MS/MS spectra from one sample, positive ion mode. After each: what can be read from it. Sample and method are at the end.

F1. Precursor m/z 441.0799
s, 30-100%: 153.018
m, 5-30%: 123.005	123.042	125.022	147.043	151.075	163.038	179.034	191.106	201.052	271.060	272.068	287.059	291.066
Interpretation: Best ion formula, uncertain: C22H17O10+. Class: Flavonoids. Observed at 579 s.
Annotated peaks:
125.022: C6H5O3+
147.043: C9H7O2+
153.018: C7H5O4+
163.038: C9H7O3+
271.060: C15H11O5+
272.068: C15H12O5+•
291.066: C18H11O4+

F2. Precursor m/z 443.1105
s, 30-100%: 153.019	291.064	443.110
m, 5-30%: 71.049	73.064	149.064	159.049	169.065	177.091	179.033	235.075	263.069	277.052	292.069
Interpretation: Small ions: 71.049 C4H7O+. Formula: undetermined. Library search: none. Observed at 588 s.

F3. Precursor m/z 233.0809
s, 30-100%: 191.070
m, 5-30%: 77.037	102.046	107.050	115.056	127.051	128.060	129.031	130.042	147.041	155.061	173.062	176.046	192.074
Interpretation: Ion C13H13O4+, likely [M+H]+ of C13H12O4; structure open. A better scan would help confirm this. Observed at 558 s.
Annotated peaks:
176.046: C10H8O3+•
191.070: C11H11O3+ (loss of C2H2O)

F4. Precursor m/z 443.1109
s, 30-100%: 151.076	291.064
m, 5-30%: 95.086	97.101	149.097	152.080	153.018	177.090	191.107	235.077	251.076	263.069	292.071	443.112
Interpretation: Small ions: 97.101 C7H13+, 95.086 C7H11+. Formula: undetermined. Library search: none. Observed at 664 s.

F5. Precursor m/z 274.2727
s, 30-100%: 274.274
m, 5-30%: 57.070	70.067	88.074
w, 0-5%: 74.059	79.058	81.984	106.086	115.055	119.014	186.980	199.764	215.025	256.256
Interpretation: Ion C16H36NO2+, likely [M+H]+ of C16H35NO2; structure open. Observed at 727 s.

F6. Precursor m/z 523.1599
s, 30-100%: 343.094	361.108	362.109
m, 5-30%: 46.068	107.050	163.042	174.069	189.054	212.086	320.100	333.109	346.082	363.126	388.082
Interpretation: Best ion formula, uncertain: C28H27O10+. A better scan would help confirm this. Observed at 594 s.

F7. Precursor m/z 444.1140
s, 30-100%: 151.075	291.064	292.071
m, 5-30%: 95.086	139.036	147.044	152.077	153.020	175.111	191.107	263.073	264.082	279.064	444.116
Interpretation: Small ions: 95.086 C7H11+. Formula: undetermined. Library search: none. Observed at 665 s.

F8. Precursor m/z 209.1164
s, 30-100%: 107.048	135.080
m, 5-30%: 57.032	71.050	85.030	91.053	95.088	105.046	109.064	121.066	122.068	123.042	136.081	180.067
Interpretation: Ion C12H17O3+, likely [M+H]+ of C12H16O3; structure open. A better scan would help confirm this. Observed at 632 s.
Annotated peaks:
57.032: C3H5O+
71.050: C4H7O+
107.048: C7H7O+
109.064: C7H9O+
135.080: C9H11O+ (loss of C3H6O2)

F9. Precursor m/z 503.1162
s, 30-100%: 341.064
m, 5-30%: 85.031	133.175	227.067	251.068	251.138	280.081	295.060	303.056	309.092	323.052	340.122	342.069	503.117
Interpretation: Best ion formula, uncertain: C24H23O12+. A better scan would help confirm this. Observed at 553 s.
Annotated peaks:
251.068: C16H11O3+
295.060: C17H11O5+
303.056: C8H15O12+
341.064: C18H13O7+
503.117: C24H23O12+ (precursor)
Chance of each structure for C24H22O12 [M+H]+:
O=C(O)C1=CC2=C(OC3OC(CO)C(O)C(O)C3O)C(c3ccc(O)cc3)Oc3cc(O)cc(c32)O1: 10%
Cc1cc2c(OC3OC(CO)C(O)C(O)C3O)c(-c3cc(O)c(O)c(O)c3)oc3cc(=O)cc(o1)c32: 9%
something else: 81%

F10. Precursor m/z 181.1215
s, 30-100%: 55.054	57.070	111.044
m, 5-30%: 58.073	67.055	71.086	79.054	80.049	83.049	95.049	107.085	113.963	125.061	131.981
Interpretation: Ion C11H17O2+, likely [M+H]+ of C11H16O2; structure open. Observed at 780 s.
Annotated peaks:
55.054: C4H7+
57.070: C4H9+
71.086: C5H11+
79.054: C6H7+
83.049: C5H7O+ (loss of C6H10O)
95.049: C6H7O+ (loss of C5H10O)
107.085: C8H11+ (loss of C3H6O2)
111.044: C6H7O2+ (loss of C5H10)
Chance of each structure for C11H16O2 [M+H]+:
2-tert-butyl-4-hydroxy-4-methylcyclohexa-2,5-dien-1-one, CC1(O)C=CC(=O)C(C(C)(C)C)=C1: 14%
something else: 86%

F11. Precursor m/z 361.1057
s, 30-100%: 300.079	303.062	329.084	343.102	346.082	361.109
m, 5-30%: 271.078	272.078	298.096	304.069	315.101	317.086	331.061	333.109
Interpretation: Mass differences fit CO to 333.109, CH2O2 to 315.101. Formula: undetermined. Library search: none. Observed at 675 s.

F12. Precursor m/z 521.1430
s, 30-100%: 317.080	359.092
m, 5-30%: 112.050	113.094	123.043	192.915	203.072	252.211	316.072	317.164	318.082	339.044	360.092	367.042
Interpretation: Mass differences fit C6H10O5 to 359.092. Small ions: 112.050 C4H6N3O+. Formula: undetermined. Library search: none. Observed at 747 s.

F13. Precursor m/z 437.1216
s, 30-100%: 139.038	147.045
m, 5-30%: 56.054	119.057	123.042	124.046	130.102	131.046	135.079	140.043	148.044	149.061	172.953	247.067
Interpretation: Ion C24H21O8+, likely [M+H]+ of C24H20O8; structure open. A better scan would help confirm this. Observed at 571 s.
Annotated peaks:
139.038: C7H7O3+
147.045: C9H7O2+

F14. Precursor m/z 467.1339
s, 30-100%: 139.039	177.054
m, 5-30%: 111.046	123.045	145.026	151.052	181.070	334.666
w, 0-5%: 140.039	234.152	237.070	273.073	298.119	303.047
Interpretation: Likely COc1cc(C=CC(=O)OC2Cc3c(O)cc(O)cc3OC2c2ccc(O)c(O)c2)ccc1O (C25H22O9, [M+H]+). Observed at 583 s.
Annotated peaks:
123.045: C7H7O2+
139.039: C7H7O3+
177.054: C10H9O3+ feruloyl acylium
181.070: C6H13O6+
Chance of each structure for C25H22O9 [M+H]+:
COc1cc(C=CC(=O)OC2Cc3c(O)cc(O)cc3OC2c2ccc(O)c(O)c2)ccc1O: 73%
something else: 27%

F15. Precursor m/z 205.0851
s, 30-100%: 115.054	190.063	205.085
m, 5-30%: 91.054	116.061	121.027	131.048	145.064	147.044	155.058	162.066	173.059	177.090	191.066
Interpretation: Ion C12H13O3+, likely [M+H]+ of C12H12O3; structure open. Observed at 726 s.
Annotated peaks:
91.054: C7H7+
115.054: C9H7+ (loss of C3H6O3)
116.061: C9H8+•
121.027: C7H5O2+ (loss of C5H8O)
131.048: C9H7O+ (loss of C3H6O2)
145.064: C10H9O+ (loss of C2H4O2)
147.044: C9H7O2+ (loss of C3H6O)
162.066: C10H10O2+•
173.059: C11H9O2+ (loss of CH4O)
177.090: C11H13O2+ (loss of CO)
205.085: C12H13O3+ (precursor)
Chance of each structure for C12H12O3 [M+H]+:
6,8-dimethoxynaphthalen-1-ol, COc1cc(OC)c2c(O)cccc2c1: 19%
something else: 81%

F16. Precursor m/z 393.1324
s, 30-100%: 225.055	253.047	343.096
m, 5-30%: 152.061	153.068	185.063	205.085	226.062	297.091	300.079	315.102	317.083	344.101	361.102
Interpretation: Best ion formula, uncertain: C23H21O6+. Observed at 719 s.
Annotated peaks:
152.061: C12H8+•
205.085: C12H13O3+
225.055: C14H9O3+
226.062: C14H10O3+•
297.091: C21H13O2+ (loss of C2H8O4)
315.102: C21H15O3+ (loss of C2H6O3)
343.096: C22H15O4+ (loss of CH6O2)

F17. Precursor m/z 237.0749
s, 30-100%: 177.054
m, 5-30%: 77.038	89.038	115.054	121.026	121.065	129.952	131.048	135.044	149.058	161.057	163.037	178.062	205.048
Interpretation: Composition C12H13O5+; not identified further. A better scan would help confirm this. Observed at 577 s.
Annotated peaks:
77.038: C6H5+
89.038: C7H5+
115.054: C9H7+
121.065: C8H9O+
135.044: C8H7O2+
177.054: C10H9O3+ (loss of C2H4O2)
178.062: C10H10O3+•
205.048: C11H9O4+ (loss of CH4O)

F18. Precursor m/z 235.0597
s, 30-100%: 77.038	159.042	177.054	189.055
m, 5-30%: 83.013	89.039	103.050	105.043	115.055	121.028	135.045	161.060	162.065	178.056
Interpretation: Composition C12H11O5+; not identified further. Observed at 589 s.

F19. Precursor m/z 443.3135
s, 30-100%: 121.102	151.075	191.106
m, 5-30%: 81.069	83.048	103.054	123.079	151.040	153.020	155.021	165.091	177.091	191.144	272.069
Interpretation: Ion C28H43O4+, likely [M+H]+ of C28H42O4; structure open. Observed at 565 s.
Annotated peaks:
81.069: C6H9+
83.048: C5H7O+
103.054: C8H7+
121.102: C9H13+
123.079: C8H11O+
151.075: C9H11O2+
165.091: C10H13O2+
177.091: C11H13O2+
191.106: C12H15O2+
Chance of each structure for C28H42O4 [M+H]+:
CC(=CCCC1(C)CCc2c(C)c(O)cc(C)c2O1)CCC=C(C)CCCC(C)C(=O)O: 14%
CC(C)=CC(O)C(O)C(C)=CCCC(C)=CCCC1(C)CCc2cc(O)c(C)c(C)c2O1: 9%
something else: 77%

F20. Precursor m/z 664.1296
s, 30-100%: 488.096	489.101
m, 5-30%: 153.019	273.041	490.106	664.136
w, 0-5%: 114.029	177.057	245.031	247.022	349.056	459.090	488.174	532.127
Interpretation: Best ion formula, uncertain: C32H26NO15+. Observed at 685 s.
Annotated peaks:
247.022: C12H7O6+
459.090: C22H19O11+
488.096: C26H18NO9+

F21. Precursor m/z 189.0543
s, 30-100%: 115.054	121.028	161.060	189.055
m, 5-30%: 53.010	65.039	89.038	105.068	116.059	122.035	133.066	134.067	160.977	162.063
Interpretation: Tentatively Plumbagin, CC1=CC(=O)c2c(O)cccc2C1=O or a related isomer (C11H8O3, [M+H]+). A better scan would help confirm this. Observed at 750 s.
Annotated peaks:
65.039: C5H5+
89.038: C7H5+
115.054: C9H7+ (loss of C2H2O3)
121.028: C7H5O2+ (loss of C4H4O)
161.060: C10H9O2+ (loss of CO)
189.055: C11H9O3+ (precursor)
Chance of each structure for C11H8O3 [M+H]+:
Plumbagin, CC1=CC(=O)c2c(O)cccc2C1=O: 30%
Isoplumbagin, CC1=CC(=O)c2cccc(O)c2C1=O: 6%
something else: 64%

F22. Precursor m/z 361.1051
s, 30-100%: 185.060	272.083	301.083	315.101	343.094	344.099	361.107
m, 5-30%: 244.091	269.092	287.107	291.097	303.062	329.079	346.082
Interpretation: Ion C22H17O5+, likely [M+H]+ of C22H16O5; structure open. Observed at 728 s.
Annotated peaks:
185.060: C12H9O2+
272.083: C19H12O2+•
287.107: C20H15O2+ (loss of C2H2O3)
315.101: C21H15O3+ (loss of CH2O2)
329.079: C21H13O4+ (loss of CH4O)
343.094: C22H15O4+ (loss of H2O)
346.082: C21H14O5+•
361.107: C22H17O5+ (precursor)

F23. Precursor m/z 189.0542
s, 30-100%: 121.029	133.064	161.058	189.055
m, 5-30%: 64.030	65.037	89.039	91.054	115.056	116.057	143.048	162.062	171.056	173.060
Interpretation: Composition C11H9O3+; not identified further. A better scan would help confirm this. Observed at 568 s.

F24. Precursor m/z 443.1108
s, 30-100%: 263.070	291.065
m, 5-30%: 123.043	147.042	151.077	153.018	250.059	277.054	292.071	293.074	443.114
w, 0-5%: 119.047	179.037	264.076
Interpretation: Best ion formula, uncertain: C26H19O7+. Observed at 740 s.
Annotated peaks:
123.043: C7H7O2+
153.018: C7H5O4+
263.070: C17H11O3+
291.065: C18H11O4+
443.114: C26H19O7+ (precursor)

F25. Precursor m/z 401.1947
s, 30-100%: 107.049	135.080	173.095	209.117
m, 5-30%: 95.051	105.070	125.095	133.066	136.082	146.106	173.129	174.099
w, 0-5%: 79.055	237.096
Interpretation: Ion C23H29O6+, likely [M+H]+ of C23H28O6; structure open. Observed at 757 s.
Annotated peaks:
79.055: C6H7+
105.070: C8H9+
107.049: C7H7O+
125.095: C8H13O+
135.080: C9H11O+
173.095: C12H13O+
209.117: C12H17O3+

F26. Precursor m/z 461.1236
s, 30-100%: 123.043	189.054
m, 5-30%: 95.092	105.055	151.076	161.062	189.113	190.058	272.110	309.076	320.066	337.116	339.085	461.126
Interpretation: Small ions: 105.055 C4H9O3+. Formula: undetermined. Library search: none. Observed at 607 s.

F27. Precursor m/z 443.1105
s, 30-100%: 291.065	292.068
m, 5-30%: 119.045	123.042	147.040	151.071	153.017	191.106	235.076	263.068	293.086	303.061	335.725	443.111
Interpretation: Formula: undetermined. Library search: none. Observed at 707 s.

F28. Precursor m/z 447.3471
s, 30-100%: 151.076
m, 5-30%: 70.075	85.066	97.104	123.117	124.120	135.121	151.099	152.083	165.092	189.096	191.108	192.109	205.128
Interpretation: Composition C28H47O4+; not identified further. A better scan would help confirm this. Observed at 651 s.

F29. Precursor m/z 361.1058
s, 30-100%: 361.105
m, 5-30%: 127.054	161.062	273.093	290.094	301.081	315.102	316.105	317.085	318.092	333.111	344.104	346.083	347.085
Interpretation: Composition C22H17O5+; not identified further. Observed at 783 s.

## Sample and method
Sample origin: Nepenthes x ventrata
Instrument: Bruker Daltonics maXis series
Method: concentrated injection, positive mode
Extract: polar (methanol buffer)
Material: leaf blade
Time: 72 h
Treatment: untreated (no prey)
Dataset: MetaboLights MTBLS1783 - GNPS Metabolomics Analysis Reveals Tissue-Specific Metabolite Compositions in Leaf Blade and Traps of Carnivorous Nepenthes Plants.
